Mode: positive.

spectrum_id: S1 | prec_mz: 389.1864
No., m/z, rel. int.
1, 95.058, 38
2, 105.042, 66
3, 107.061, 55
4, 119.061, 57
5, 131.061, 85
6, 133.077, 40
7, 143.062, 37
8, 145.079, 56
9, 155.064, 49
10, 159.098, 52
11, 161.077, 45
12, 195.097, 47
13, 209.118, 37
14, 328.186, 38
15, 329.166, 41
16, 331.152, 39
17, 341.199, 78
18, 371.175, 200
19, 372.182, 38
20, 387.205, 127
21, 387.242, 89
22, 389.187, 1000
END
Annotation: Best ion formula, uncertain: C24H25N2O3+. Elutes at 275 s.

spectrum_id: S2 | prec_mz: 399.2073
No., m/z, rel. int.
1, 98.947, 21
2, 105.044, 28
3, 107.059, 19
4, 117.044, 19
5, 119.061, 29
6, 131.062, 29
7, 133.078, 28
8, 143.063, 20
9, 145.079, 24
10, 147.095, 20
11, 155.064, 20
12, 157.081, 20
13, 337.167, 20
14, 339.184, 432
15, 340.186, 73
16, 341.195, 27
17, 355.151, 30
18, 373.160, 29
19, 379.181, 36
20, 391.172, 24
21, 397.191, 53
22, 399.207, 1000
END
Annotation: Low-mass fragments fit 119.061 C7H7N2+. Candidate ion formulas, none certain: C17H37O6P2+ (41% of fragment height). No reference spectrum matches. Elutes at 277 s.

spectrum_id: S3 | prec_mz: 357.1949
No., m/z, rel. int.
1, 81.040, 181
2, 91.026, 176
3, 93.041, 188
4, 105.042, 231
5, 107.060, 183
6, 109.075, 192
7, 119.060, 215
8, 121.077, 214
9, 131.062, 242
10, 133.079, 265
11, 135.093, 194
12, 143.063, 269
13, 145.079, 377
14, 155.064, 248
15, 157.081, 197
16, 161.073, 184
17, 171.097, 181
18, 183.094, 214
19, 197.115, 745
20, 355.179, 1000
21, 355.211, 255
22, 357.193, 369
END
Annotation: Low-mass fragments fit 121.077 C7H9N2+, 119.060 C7H7N2+, 107.060 C6H7N2+. Formula: undetermined. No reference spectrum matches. Elutes at 290 s.

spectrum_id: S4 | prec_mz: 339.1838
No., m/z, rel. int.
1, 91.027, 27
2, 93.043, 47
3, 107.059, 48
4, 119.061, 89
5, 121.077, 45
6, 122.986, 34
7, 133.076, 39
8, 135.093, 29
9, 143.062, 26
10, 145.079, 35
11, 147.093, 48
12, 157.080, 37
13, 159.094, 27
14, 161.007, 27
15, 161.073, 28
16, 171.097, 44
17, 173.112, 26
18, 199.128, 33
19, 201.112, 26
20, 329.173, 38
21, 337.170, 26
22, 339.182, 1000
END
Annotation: Low-mass fragments fit 119.061 C7H7N2+. Formula: undetermined. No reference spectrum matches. Elutes at 272 s.

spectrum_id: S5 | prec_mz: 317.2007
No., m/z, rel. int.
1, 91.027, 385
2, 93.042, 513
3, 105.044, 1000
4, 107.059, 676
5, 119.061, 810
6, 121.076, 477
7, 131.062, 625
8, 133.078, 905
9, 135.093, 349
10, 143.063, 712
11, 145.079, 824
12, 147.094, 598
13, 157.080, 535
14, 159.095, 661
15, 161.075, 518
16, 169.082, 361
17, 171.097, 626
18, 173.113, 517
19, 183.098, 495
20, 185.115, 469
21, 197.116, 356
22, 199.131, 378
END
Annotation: Low-mass fragments fit 121.076 C7H9N2+, 119.061 C7H7N2+. Formula: undetermined. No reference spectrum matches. Elutes at 299 s.

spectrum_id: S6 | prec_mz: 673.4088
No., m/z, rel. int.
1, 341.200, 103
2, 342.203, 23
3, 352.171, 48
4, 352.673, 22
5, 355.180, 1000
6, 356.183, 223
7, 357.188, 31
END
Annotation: Best ion formula, uncertain: C40H58NaO7+. Another ion of the same compound would help confirm this. Some main peaks are unassigned, so the spectrum may be mixed. Elutes at 285 s.

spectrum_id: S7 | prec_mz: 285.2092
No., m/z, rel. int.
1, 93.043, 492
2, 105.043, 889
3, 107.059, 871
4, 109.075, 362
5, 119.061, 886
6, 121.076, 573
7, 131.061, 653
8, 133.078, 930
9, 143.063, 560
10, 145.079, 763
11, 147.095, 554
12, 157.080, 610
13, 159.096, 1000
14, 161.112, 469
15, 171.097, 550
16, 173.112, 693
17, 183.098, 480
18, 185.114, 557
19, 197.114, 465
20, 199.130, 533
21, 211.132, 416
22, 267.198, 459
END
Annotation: Mass differences fit H2O to 267.198. Low-mass fragments fit 121.076 C7H9N2+, 119.061 C7H7N2+. Formula: undetermined. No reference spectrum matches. Elutes at 295 s.

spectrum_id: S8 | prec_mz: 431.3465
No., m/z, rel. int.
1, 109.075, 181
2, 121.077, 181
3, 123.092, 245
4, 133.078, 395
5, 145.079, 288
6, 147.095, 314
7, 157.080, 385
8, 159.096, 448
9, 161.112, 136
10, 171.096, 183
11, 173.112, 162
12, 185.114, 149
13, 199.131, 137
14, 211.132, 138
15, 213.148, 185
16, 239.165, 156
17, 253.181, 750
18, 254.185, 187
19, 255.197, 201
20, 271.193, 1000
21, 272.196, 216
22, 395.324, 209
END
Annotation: Mass differences fit 2 H2O to 395.324. Low-mass fragments fit 123.092 C7H11N2+, 121.077 C7H9N2+. Formula: undetermined. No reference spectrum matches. Elutes at 259 s.

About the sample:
Organism: Sarcophyton glaucum
Mass spectrometer: maXis
This injection: latitude and longitude as deposited: 6.98 N, 134.22 E; setting: Peleliu; extract: dichloromethane-methanol (1:1); material: soft coral crude extract; method: C18 reverse phase, ESI positive, maXis; strain: S. glaucum clade F
Data set: Sarcophyton coral samples from Palau
Accession: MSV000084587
